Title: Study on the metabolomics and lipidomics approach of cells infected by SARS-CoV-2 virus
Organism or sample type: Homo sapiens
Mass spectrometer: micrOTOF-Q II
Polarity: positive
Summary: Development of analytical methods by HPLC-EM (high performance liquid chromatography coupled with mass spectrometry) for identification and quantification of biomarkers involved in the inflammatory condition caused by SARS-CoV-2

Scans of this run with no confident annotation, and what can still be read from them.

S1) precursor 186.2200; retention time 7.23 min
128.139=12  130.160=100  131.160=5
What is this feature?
Ion formula C12H28N+; adduct and structure open. This scan alone may not settle the call.

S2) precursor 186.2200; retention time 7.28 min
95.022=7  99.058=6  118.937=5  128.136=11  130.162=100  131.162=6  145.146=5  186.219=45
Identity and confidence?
Ion formula C12H28N+; adduct and structure open. This scan alone may not settle the call. Much of the strong signal is not assigned to this ion.

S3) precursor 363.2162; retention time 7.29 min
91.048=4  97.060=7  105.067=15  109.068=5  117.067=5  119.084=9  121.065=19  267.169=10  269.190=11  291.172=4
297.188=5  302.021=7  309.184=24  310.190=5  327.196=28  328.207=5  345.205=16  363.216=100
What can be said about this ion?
Ion formula C21H31O5+; adduct and structure open. This scan alone may not settle the call.

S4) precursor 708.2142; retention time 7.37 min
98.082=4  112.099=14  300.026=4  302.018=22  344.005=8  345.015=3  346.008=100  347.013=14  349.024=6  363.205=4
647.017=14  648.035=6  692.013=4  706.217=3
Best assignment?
Ranked ion formulas (unconfirmed): C38H34N3O11+, score 0.10. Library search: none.

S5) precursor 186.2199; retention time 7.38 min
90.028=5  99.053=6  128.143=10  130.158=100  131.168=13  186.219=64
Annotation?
Losses from the precursor: C4H8 to 130.158. Ranked ion formulas (unconfirmed): C12H28N+, score 0.70. Top candidate: [M+H]+ of C12H27N. Assuming C12H28N+: peaks explained: 130.158 C8H20N+, 128.143 C8H18N+. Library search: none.

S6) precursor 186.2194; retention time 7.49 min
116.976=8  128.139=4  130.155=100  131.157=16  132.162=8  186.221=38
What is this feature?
Best ion formula, uncertain: C12H28N+. This scan alone may not settle the call. Much of the strong signal is not assigned to this ion.

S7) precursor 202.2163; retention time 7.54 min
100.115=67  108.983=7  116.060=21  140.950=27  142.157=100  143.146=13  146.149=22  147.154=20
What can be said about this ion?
Best ion formula, uncertain: C12H28NO+. This scan alone may not settle the call. Much of the strong signal is not assigned to this ion.

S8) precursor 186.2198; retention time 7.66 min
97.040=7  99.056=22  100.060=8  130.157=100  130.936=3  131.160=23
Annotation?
Ion formula C12H28N+; adduct and structure open. This scan alone may not settle the call. Much of the strong signal is not assigned to this ion.

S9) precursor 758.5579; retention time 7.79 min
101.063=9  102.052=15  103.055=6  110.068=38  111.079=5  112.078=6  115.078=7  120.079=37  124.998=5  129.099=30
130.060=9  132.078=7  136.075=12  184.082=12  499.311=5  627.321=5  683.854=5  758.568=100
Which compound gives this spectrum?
Best ion formula, uncertain: C42H81NO8P+. This scan alone may not settle the call.

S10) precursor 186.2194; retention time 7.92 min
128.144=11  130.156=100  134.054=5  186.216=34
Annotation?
Ion formula C12H28N+; adduct and structure open. Much of the strong signal is not assigned to this ion.

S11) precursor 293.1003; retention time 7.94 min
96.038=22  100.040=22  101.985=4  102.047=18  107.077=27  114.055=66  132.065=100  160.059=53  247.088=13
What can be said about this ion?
Small ions: 132.065 C5H10NO3+, 114.055 C5H8NO2+. Formula: undetermined. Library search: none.

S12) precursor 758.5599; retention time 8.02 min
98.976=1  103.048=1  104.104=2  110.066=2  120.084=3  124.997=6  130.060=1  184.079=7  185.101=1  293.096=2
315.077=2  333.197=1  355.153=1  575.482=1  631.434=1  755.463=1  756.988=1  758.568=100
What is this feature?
Best ion formula, uncertain: C42H81NO8P+. This scan alone may not settle the call.

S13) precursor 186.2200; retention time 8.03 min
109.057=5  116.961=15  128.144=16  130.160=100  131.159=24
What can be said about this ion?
Ion formula C12H28N+; adduct and structure open.

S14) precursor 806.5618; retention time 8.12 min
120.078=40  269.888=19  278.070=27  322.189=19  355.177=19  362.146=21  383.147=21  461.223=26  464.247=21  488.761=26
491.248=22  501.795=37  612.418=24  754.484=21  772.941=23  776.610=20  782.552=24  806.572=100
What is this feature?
Best ion formula, uncertain: C46H81NO8P+. This scan alone may not settle the call. Much of the strong signal is not assigned to this ion.

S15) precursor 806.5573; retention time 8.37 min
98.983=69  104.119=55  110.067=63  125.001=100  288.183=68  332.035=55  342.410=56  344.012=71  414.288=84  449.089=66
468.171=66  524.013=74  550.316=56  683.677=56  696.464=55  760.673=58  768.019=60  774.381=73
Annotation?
Best ion formula, uncertain: C46H81NO8P+. This scan alone may not settle the call. Much of the strong signal is not assigned to this ion.
